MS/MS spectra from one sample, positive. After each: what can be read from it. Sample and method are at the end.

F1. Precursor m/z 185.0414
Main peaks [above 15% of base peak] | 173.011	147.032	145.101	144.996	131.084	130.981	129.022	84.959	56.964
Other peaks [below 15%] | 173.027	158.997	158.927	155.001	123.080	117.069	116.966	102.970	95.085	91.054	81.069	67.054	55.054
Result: Tentative composition C6H10NaO5+. Another ion of the same compound would help confirm this. Some main peaks are unassigned, so the spectrum may be mixed. Retention 4.2 min.

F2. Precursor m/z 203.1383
Main peaks [above 15% of base peak] | 119.085	91.053 [C7H7+]	86.096 [C5H12N+]	70.980	56.964	55.054 [C4H7+]
Other peaks [below 15%] | 161.095	147.116	133.101	125.096 [C8H13O+]	121.101	116.985	107.085 [C8H11+]	105.069 [C8H9+]	98.975	97.100 [C7H13+]	95.085 [C7H11+]	93.069 [C7H9+]	84.959	81.069 [C6H9+]	79.054 [C6H7+]	67.054 [C5H7+]
Result: Tentative composition C9H19N2O3+. Class: Carboxylic acids and derivatives. Retention 4.3 min.

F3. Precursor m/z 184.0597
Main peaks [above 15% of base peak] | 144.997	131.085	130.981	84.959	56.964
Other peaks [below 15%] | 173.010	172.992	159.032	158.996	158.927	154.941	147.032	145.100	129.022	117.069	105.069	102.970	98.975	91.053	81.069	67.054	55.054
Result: Ion formula C8H10NO4+; adduct and structure open. This scan alone may not settle the call. Some main peaks are unassigned, so the spectrum may be mixed. Retention 4.3 min.

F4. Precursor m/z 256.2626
Main peaks [above 15% of base peak] | 256.263 [precursor]	240.086	108.043	88.075 [C4H10NO+]	57.069 [C4H9+]
Other peaks [below 15%] | 225.042	192.065	149.022	126.079	125.070	116.107 [C6H14NO+]	102.091 [C5H12NO+]	85.100 [C6H13+]	84.959	83.085 [C6H11+]	82.064 [C5H8N+]	74.060 [C3H8NO+]	71.085 [C5H11+]	69.069 [C5H9+]	55.054 [C4H7+]
Result: Tentatively Palmitamide, CCCCCCCCCCCCCCCC(N)=O or a related isomer (C16H33NO, [M+H]+). Retention 4.3 min.
Ranked candidates for C16H33NO [M+H]+: 52% Palmitamide, CCCCCCCCCCCCCCCC(N)=O; 48% other

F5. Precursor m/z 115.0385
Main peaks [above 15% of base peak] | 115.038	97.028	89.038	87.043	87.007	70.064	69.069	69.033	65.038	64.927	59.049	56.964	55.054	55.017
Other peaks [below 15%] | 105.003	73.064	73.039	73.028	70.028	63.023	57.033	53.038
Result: Mass differences fit CO to 87.043, C2H4 to 87.007, CH2O2 to 69.033, C2H4O2 to 55.017. Low-mass fragments fit 97.028 C5H5O2+, 87.043 C4H7O2+, 87.007 C3H3O3+, 73.039 C2H5N2O+, 73.028 C3H5O2+, 70.028 C3H4NO+, 69.033 C4H5O+, 65.038 C5H5+, 63.023 C5H3+, 59.049 C3H7O+, 57.033 C3H5O+, 55.054 C4H7+, 55.017 C3H3O+, 53.038 C4H5+. Retention 4.3 min.

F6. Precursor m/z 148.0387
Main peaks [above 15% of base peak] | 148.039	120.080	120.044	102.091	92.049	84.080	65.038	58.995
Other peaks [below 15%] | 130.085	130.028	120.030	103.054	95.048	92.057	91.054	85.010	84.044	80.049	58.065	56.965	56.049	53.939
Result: Ion formula C8H6NO2+; adduct and structure open. Retention 4.3 min.

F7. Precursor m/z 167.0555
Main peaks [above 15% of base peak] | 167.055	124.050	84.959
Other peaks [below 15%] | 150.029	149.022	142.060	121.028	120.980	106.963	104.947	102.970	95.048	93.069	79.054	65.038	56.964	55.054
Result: Mass differences fit HNCO to 124.050. Low-mass fragments fit 124.050 C5H6N3O+. Retention 4.3 min.

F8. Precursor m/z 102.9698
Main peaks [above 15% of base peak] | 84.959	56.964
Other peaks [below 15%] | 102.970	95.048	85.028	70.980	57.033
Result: Probably not a sample metabolite as such: calcium adduct ion, CaCH3O3+. Retention 4.3 min.

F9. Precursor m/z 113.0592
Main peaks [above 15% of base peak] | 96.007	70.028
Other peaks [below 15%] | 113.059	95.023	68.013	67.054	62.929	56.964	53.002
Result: C6H9O2+; most likely C6H8O2 as [M+H]+. No structure assigned. Some main peaks are unassigned, so the spectrum may be mixed. Retention 4.3 min.

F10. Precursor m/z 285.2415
Main peaks [above 15% of base peak] | 270.957	268.977	95.085 [C7H11+]	84.959	81.069 [C6H9+]	71.085 [C5H11+]	69.069 [C5H9+]	57.069 [C4H9+]	57.033 [C3H5O+]
Other peaks [below 15%] | 285.244	275.030	269.977	268.947	266.999	152.070	109.101 [C8H13+]	97.101 [C7H13+]	85.101 [C6H13+]	83.085 [C6H11+]	67.054 [C5H7+]	56.965	55.054 [C4H7+]
Result: Ion formula C17H33O3+; adduct and structure open. Retention 4.3 min.

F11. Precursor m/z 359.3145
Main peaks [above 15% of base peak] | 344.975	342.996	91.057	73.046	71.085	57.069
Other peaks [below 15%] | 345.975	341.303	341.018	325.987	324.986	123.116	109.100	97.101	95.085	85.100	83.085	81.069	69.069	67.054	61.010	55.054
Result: Ion formula C21H43O4+; adduct and structure open. Some main peaks are unassigned, so the spectrum may be mixed. Retention 4.4 min.

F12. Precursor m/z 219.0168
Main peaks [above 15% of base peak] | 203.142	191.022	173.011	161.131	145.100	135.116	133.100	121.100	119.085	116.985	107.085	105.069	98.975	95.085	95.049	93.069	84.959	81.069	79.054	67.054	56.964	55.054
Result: Mass differences fit CO to 191.022, CH2O2 to 173.011, C6H10O5 to 56.964. Low-mass fragments fit 67.054 C5H7+, 55.054 C4H7+. Retention 4.4 min.

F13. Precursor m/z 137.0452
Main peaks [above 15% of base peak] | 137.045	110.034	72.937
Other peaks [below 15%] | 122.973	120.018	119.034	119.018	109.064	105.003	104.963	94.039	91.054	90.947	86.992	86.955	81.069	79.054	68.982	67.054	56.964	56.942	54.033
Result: Likely Allopurinol, Oc1ncnc2n[nH]cc12 or a close isomer (C5H4N4O, [M+H]+). Retention 4.4 min.

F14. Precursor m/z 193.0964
Main peaks [above 15% of base peak] | 193.097 [precursor]	100.990	98.059 [C5H8NO+]	96.044 [C5H6NO+]	91.054 [C7H7+]	84.959	81.069 [C6H9+]	67.054 [C5H7+]	56.964
Other peaks [below 15%] | 165.006	162.054 [C9H8NO2+]	133.100	119.085 [C9H11+]	109.064 [C7H9O+]	105.069 [C8H9+]	98.975	95.085 [C7H11+]	95.049 [C6H7O+]	79.053 [C6H7+]	79.041 [C5H5N+•]	57.070 [C4H9+]	55.054 [C4H7+]
Result: [M+H]+ of C10H12N2O2, probably cotinine N-oxide, CN1C(=O)CCC1c1ccc[n+]([O-])c1. Retention 4.4 min.
Ranked candidates for C10H12N2O2 [M+H]+: 73% cotinine N-oxide, CN1C(=O)CCC1c1ccc[n+]([O-])c1; 27% other

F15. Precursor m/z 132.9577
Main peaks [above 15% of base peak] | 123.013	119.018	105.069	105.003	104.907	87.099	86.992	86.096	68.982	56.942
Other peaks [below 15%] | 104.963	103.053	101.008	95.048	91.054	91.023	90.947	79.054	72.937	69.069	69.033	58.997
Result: Mass differences fit C2H4O2 to 72.937. Retention 4.4 min.

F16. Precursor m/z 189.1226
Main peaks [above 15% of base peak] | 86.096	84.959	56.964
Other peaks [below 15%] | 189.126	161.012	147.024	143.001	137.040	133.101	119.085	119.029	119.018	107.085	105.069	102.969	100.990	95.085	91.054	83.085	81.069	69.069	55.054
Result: C8H17N2O3+; most likely C8H16N2O3 as [M+H]+. No structure assigned. Some main peaks are unassigned, so the spectrum may be mixed. Retention 4.4 min.

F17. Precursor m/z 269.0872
Main peaks [above 15% of base peak] | 137.045 [C5H5N4O+]
Other peaks [below 15%] | 260.933	242.925	199.147	185.131	171.115	157.100	145.100	121.100	119.085	117.069	107.084	95.084 [C7H11+]	93.069 [C7H9+]	81.069 [C6H9+]	79.054	71.085	69.069	67.054	57.069 [C4H9+]	57.033	55.054
Result: [M+H]+ of C10H12N4O5; best candidate, uncertain: Inosine, O=c1nc[nH]c2c1ncn2C1OC(CO)C(O)C1O. Retention 4.4 min.
Ranked candidates for C10H12N4O5 [M+H]+: 70% Inosine, O=c1nc[nH]c2c1ncn2C1OC(CO)C(O)C1O; 6% Allopurinol riboside, OCC1OC(n2ncc3c(O)ncnc32)C(O)C1O; 24% other

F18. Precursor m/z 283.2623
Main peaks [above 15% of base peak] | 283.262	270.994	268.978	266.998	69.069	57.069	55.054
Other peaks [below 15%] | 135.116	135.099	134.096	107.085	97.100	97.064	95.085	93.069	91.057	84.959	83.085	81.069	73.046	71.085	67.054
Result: Ion formula C18H35O2+; adduct and structure open. Retention 4.4 min.

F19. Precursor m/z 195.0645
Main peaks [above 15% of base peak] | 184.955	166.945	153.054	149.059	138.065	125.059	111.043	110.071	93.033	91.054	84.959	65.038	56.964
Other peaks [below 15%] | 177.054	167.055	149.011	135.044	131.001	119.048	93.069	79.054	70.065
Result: Mass differences fit C2H2O to 153.054, CH2O2 to 149.059. Low-mass fragments fit 153.054 C8H9O3+, 138.065 C6H8N3O+, 125.059 C7H9O2+, 111.043 C6H7O2+, 93.069 C7H9+, 93.033 C6H5O+, 91.054 C7H7+, 79.054 C6H7+, 65.038 C5H5+. Often a marker: 91.054 (benzyl or tropylium); isomers are possible. Retention 4.4 min.

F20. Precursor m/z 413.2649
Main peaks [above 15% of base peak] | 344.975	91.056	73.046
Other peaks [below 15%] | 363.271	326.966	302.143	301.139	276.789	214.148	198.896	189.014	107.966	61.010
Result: Ion formula C24H38NaO4+; adduct and structure open. This scan alone may not settle the call. Some main peaks are unassigned, so the spectrum may be mixed. Retention 4.4 min.

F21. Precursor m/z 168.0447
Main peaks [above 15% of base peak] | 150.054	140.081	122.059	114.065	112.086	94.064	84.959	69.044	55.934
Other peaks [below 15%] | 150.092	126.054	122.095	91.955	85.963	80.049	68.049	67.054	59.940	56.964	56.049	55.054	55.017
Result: Low-mass fragments fit 94.064 C6H8N+. Retention 4.4 min.

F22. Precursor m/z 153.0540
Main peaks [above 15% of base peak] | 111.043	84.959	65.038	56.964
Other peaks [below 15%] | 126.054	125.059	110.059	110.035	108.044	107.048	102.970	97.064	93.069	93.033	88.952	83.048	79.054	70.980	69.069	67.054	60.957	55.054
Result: Tentative composition C8H9O3+. Some main peaks are unassigned, so the spectrum may be mixed. Retention 4.4 min.

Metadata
Sample origin: Homo sapiens
MS platform: Orbitrap Fusion Lumos
Study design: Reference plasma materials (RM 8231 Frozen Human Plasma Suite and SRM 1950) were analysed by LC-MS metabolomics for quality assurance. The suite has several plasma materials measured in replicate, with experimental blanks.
Method: C18 HSS T3, positive mode
Material: plasma (NIST RM 8231 suite)
Extract: cold ethanol protein precipitation
Group: suite 1 material C
Study: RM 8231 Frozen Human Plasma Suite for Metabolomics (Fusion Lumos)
